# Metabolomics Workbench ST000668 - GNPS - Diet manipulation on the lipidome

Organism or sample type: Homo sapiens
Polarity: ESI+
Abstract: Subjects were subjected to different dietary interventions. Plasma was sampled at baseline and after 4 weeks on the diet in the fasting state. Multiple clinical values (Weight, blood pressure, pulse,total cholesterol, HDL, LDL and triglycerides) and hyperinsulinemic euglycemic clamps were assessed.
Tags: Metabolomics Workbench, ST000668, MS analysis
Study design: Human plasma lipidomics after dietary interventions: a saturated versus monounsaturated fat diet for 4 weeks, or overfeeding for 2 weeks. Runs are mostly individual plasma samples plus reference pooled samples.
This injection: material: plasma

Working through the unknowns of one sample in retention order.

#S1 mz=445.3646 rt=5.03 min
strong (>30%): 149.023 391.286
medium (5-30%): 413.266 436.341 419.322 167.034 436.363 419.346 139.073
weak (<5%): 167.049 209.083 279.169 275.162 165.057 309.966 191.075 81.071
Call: Ion formula probably C29H49O3+. This scan alone may not settle the call. Some main peaks are unassigned, so the spectrum may be mixed.

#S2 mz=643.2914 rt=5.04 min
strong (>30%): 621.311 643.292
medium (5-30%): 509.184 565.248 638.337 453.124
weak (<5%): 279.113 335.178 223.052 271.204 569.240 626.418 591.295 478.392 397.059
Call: C33H50NaO7P2+; most likely C33H50O7P2 as [M+Na]+. No structure assigned. Some main peaks are unassigned, so the spectrum may be mixed.

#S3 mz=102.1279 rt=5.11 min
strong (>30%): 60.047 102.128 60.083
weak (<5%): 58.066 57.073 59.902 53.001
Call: Ion formula probably C6H16N+. Some main peaks are unassigned, so the spectrum may be mixed.

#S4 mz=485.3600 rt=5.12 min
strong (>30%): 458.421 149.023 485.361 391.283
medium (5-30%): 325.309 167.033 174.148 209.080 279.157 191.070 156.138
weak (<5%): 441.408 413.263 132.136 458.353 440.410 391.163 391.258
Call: Ion formula probably C29H50NaO4+. Another ion of the same compound would help confirm this. Estimated probability 0.80.
Annotated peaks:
  149.023: C8H5O3+
  167.033: C8H7O4+
  191.070: C11H11O3+
  209.080: C11H13O4+
  325.309: C21H41O2+ (loss of C8H9NaO2)
  485.361: C29H50NaO4+ precursor

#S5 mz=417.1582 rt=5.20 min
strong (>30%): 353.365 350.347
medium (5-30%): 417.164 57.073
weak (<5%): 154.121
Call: Ion formula probably C19H31O6P2+. This scan alone may not settle the call. Some main peaks are unassigned, so the spectrum may be mixed.

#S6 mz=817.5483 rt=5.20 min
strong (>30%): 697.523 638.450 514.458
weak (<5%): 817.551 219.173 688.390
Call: Ion formula probably C48H73N4O7+. This scan alone may not settle the call. Estimated probability 0.68.

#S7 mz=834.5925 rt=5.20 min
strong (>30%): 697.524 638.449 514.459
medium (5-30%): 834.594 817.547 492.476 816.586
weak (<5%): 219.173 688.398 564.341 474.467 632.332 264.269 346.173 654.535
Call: Ion formula probably C44H84NO13+. Likely class: Sphingolipids. Estimated probability 0.70.
Annotated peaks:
  219.173: C15H23O+
  492.476: C32H62NO2+
  638.449: C32H64NO11+ (loss of C12H20O2)
  697.524: C40H73O9+ (loss of C4H11NO4)
  816.586: C44H82NO12+ (loss of H2O)
  834.594: C44H84NO13+ precursor

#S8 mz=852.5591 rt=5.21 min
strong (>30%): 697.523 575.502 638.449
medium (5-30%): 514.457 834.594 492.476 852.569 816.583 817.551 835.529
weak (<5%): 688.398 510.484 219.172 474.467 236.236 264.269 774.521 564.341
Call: Ion formula probably C43H83NO13P+. Estimated probability 0.62.
Annotated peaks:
  492.476: C32H62NO2+
  575.502: C37H67O4+
  697.523: C40H73O9+ (loss of C3H10NO4P)
  835.529: C43H80O13P+ (loss of NH3)
  852.569: C43H83NO13P+ precursor
